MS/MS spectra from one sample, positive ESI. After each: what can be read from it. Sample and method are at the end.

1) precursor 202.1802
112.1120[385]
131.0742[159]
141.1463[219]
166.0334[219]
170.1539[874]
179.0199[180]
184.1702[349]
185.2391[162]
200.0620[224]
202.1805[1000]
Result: Ion formula probably C11H24NO2+. The call may need more than this one scan. Eluted at 1047 s. CE 21.
Candidates for C11H23NO2 [M+H]+, with the chance of each: 11-aminoundecanoicacid, NCCCCCCCCCCC(=O)O, p=0.16 | not listed, p=0.84
Peak assignments: 112.1120 C7H14N+ loss of C4H10O2 | 170.1539 C10H20NO+ loss of CH4O | 184.1702 C11H22NO+ loss of H2O | 202.1805 C11H24NO2+ (precursor)

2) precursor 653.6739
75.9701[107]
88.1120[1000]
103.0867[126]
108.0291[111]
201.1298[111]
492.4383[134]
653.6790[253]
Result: Unassigned. Eluted at 1054 s. CE 21.

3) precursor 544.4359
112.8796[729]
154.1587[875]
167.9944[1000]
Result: Ion formula probably C34H58NO4+. Eluted at 1082 s. CE 21.

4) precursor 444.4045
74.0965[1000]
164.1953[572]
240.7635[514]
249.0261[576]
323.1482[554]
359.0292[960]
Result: Ion formula probably C26H54NO4+. Much of the strong signal is not assigned to this ion. Eluted at 1085 s. CE 21.

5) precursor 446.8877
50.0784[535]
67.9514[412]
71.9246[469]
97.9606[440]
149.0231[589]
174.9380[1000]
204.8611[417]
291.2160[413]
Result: Reads as inorganic or metal-containing ion. The spectrum may be mixed. Eluted at 1137 s. CE 21.

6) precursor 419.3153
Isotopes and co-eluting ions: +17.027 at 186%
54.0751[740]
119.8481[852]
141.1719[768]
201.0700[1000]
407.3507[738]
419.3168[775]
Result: Ion formula probably C26H43O4+. Much of the strong signal is not assigned to this ion. Eluted at 1139 s. CE 21.

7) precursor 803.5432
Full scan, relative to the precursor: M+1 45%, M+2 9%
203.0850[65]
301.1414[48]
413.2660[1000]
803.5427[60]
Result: Ion formula probably C48H76NaO8+. Eluted at 1151 s. CE 21.
Peak assignments: 203.0850 C16H11+ | 301.1414 C16H22NaO4+ | 413.2660 C24H38NaO4+ | 803.5427 C48H76NaO8+ (precursor)

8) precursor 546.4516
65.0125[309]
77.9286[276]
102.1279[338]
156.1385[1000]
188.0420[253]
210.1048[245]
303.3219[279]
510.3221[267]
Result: No annotation. The spectrum may be mixed. Eluted at 1165 s. CE 21.

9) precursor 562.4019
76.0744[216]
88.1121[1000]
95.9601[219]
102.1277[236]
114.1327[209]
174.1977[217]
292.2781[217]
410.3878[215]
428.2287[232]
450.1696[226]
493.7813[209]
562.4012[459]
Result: No confident match or formula. Eluted at 1167 s. CE 21.

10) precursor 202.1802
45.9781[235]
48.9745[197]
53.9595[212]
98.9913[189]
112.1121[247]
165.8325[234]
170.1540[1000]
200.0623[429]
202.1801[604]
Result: The ion is C11H24NO2+. Eluted at 1168 s. CE 21.

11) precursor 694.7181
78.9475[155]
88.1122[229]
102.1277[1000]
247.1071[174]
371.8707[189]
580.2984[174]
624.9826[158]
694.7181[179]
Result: No confident match or formula. Eluted at 1168 s. CE 21.

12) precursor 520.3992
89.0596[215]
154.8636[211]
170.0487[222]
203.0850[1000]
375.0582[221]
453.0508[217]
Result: Formula candidates: C31H54NO5+ 0.52. Eluted at 1210 s. CE 21.

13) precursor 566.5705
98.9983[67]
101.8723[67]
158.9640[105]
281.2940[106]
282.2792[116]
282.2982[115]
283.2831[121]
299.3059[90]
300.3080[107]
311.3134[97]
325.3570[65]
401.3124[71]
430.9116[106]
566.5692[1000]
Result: The ion is C36H73N2O2+. The selected precursor is its M+1 isotope peak. Eluted at 1259 s. CE 21.

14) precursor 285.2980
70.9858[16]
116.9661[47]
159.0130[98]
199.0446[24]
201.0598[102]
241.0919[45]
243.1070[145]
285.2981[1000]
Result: Ion formula probably C18H38NO+. The selected precursor is its M+1 isotope peak. Eluted at 1286 s. CE 21.

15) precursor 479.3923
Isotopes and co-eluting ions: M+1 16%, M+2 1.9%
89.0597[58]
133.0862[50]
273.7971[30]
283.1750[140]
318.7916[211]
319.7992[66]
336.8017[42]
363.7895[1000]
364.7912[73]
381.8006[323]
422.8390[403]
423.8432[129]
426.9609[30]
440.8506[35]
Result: Ion formula probably C29H52NO4+. The selected precursor is its M+1 isotope peak. Eluted at 1296 s. CE 21.

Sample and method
Organism or sample type: Homo sapiens; human cytomegalovirus
MS platform: Thermo Orbitrap Exploris 240
Method: positive mode, reversed phase C18
Strain: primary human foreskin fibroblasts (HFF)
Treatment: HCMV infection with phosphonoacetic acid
Time: 72 hours post infection
Material: cultured primary fibroblast cells
Dose: 100 ug/mL
Data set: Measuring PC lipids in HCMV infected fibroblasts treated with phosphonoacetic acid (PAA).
